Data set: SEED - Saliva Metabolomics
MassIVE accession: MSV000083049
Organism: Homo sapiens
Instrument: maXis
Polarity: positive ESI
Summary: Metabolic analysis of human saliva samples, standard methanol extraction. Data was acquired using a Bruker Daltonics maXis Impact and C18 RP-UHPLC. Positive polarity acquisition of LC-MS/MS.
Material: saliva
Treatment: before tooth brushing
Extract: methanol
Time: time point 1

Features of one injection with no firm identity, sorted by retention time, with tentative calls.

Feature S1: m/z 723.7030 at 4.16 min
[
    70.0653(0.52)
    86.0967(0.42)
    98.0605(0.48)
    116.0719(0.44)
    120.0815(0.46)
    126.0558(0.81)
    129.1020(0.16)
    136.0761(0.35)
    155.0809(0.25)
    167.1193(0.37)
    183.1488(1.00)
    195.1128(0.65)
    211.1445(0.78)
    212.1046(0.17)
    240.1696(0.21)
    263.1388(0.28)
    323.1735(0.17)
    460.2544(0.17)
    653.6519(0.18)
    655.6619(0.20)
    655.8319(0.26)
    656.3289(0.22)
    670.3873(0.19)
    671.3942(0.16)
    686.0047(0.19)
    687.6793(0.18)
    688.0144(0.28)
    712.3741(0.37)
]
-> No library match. No confident formula. By mass alone: 167.1193 C9H15N2O+, 126.0558 C6H8NO2+, 120.0815 C8H10N+, 116.0719 C5H10NO2+, 98.0605 C5H8NO+, 86.0967 C5H12N+, 70.0653 C4H8N+.

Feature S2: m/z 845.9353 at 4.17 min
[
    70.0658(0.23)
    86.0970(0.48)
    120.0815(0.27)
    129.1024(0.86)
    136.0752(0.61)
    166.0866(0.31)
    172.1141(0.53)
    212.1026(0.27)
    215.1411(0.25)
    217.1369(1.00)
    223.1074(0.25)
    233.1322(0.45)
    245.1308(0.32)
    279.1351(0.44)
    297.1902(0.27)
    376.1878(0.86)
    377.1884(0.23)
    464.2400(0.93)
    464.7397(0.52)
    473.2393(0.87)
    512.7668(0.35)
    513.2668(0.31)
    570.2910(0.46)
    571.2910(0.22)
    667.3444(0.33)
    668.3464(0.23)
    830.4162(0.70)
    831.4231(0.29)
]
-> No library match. No confident formula. By mass alone: 120.0815 C8H10N+, 86.0970 C5H12N+, 70.0658 C4H8N+.

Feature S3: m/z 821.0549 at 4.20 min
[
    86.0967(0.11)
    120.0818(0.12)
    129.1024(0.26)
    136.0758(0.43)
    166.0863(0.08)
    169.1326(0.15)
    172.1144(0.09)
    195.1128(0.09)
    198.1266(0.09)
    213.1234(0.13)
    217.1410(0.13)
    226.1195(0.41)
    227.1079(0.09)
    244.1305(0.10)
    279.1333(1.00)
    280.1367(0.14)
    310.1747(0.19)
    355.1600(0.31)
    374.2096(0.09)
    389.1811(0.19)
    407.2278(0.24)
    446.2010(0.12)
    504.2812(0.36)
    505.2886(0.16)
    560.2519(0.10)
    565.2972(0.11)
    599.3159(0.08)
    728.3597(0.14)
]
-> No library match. No confident formula. By mass alone: 120.0818 C8H10N+, 86.0967 C5H12N+.

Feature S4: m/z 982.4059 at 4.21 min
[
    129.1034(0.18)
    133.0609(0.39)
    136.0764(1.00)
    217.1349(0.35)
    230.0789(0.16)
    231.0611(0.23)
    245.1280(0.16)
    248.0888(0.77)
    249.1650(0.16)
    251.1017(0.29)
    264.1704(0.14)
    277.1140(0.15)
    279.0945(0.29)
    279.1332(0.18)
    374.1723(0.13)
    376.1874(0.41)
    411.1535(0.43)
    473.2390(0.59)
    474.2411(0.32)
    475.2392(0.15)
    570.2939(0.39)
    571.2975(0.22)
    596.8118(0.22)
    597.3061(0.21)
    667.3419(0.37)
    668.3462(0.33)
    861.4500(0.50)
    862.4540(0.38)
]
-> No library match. No confident formula. By mass alone: 136.0764 C8H10NO+, 129.1034 C6H13N2O+.

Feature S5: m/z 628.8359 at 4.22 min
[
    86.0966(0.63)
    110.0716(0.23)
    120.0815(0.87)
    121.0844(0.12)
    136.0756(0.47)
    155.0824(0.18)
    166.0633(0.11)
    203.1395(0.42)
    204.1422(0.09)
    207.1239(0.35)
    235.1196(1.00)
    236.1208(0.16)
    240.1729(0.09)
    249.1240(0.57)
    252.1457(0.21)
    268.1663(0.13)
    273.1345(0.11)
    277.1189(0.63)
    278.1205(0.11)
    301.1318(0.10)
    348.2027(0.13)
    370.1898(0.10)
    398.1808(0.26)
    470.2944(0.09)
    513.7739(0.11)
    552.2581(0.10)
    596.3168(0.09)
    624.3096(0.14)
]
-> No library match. No confident formula. By mass alone: 155.0824 C7H11N2O2+, 120.0815 C8H10N+, 110.0716 C5H8N3+, 86.0966 C5H12N+.

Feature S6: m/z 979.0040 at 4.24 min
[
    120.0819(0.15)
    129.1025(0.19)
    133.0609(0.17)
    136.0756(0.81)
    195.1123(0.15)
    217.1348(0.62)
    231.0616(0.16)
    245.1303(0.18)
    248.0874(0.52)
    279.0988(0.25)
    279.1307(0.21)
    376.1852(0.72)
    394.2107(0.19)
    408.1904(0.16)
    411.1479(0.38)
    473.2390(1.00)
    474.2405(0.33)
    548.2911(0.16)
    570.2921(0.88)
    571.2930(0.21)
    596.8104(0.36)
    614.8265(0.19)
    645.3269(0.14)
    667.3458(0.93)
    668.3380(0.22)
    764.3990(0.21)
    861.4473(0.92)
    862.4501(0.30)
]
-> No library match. No confident formula. By mass alone: 120.0819 C8H10N+.

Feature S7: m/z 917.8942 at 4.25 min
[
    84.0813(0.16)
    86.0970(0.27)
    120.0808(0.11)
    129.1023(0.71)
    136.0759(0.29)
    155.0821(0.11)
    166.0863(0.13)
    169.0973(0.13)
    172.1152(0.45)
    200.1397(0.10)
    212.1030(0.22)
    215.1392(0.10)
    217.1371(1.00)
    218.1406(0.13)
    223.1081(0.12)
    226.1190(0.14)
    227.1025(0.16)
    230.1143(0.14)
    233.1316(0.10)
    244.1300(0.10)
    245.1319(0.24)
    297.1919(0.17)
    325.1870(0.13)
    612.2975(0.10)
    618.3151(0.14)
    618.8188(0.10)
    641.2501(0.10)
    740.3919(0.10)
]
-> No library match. No confident formula. By mass alone: 120.0808 C8H10N+, 86.0970 C5H12N+, 84.0813 C5H10N+.

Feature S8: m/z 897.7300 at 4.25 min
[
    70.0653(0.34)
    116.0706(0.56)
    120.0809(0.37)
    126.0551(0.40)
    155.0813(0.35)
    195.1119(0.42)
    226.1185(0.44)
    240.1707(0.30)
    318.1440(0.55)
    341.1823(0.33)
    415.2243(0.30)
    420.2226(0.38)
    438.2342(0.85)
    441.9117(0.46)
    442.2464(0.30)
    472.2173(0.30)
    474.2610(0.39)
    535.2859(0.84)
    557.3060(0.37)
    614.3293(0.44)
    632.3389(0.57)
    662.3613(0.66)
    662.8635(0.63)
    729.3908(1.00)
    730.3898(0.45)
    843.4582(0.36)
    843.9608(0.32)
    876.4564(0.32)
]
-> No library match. No confident formula. By mass alone: 120.0809 C8H10N+, 116.0706 C5H10NO2+, 70.0653 C4H8N+.

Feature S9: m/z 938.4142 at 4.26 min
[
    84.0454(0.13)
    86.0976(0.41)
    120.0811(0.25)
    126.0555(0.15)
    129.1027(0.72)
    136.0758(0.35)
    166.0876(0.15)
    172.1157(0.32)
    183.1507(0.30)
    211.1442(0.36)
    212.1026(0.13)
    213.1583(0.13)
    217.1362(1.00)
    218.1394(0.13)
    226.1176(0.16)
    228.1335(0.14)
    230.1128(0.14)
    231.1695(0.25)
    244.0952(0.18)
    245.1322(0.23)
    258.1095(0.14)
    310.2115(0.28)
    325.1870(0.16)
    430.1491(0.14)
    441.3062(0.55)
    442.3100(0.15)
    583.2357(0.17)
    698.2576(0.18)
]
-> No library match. No confident formula. By mass alone: 166.0876 C9H12NO2+, 120.0811 C8H10N+, 86.0976 C5H12N+, 84.0454 C4H6NO+.

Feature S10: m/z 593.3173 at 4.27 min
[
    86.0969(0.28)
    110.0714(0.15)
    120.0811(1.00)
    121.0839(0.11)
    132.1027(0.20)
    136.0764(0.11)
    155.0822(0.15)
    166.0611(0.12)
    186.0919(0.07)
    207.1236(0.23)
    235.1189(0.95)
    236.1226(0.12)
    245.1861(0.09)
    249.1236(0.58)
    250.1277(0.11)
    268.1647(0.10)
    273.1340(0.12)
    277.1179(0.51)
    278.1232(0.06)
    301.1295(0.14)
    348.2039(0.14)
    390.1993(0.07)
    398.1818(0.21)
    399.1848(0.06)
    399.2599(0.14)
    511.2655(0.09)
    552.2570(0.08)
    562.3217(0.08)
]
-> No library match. No confident formula. By mass alone: 136.0764 C8H10NO+, 132.1027 C6H14NO2+, 120.0811 C8H10N+, 110.0714 C5H8N3+, 86.0969 C5H12N+.

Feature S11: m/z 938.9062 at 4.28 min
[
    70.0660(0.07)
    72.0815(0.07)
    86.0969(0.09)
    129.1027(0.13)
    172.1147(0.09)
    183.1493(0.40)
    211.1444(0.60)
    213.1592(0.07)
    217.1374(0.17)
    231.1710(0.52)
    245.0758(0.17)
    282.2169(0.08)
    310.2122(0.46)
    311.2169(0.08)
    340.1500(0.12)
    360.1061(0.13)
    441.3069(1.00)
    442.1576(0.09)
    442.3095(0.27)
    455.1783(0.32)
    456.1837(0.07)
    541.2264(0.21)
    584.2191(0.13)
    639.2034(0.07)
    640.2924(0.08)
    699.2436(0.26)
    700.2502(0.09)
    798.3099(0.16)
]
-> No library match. No confident formula. By mass alone: 86.0969 C5H12N+, 72.0815 C4H10N+, 70.0660 C4H8N+.

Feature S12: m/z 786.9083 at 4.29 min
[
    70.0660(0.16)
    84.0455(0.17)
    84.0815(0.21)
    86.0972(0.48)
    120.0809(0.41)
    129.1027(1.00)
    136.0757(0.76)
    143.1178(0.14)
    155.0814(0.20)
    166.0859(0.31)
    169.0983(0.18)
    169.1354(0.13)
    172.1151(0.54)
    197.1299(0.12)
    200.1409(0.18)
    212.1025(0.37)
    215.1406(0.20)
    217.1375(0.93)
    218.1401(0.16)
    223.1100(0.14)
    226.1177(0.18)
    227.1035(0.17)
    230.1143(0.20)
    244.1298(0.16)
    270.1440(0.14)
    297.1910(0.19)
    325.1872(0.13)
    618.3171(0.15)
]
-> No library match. No confident formula. By mass alone: 169.0983 C8H13N2O2+, 120.0809 C8H10N+, 86.0972 C5H12N+, 84.0815 C5H10N+, 84.0455 C4H6NO+, 70.0660 C4H8N+.

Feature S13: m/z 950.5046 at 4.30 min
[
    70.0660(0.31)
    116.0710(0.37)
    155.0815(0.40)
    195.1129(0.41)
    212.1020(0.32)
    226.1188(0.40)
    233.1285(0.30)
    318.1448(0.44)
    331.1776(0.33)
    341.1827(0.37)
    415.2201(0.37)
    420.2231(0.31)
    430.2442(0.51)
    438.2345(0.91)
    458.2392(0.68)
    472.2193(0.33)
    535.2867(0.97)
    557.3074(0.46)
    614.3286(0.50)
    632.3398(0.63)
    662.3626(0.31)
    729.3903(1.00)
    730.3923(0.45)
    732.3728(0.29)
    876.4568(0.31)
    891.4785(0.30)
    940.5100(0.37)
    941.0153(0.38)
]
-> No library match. No confident formula. By mass alone: 116.0710 C5H10NO2+, 70.0660 C4H8N+.

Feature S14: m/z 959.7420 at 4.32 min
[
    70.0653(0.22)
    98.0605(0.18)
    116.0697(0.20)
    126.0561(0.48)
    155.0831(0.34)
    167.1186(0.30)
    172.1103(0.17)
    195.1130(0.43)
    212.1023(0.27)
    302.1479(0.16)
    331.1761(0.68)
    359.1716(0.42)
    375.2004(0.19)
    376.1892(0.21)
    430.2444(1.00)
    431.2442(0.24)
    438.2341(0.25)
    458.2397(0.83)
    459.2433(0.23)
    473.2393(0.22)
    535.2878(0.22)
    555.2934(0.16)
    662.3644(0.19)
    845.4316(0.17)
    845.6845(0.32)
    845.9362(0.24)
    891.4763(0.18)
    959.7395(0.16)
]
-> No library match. No confident formula. By mass alone: 126.0561 C6H8NO2+, 98.0605 C5H8NO+, 70.0653 C4H8N+.

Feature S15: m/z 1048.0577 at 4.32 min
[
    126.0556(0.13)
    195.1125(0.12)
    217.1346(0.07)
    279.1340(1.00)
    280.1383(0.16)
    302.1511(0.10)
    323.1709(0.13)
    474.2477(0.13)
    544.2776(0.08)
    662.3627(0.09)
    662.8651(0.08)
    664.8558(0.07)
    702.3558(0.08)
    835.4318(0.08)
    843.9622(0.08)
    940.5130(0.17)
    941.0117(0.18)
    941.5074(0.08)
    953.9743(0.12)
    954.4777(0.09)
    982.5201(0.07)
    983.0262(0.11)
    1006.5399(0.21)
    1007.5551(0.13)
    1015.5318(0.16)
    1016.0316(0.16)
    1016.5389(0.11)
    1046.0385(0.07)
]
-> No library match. No confident formula. Losses from the precursor: CH4O to 1016.0316. By mass alone: 126.0556 C6H8NO2+.
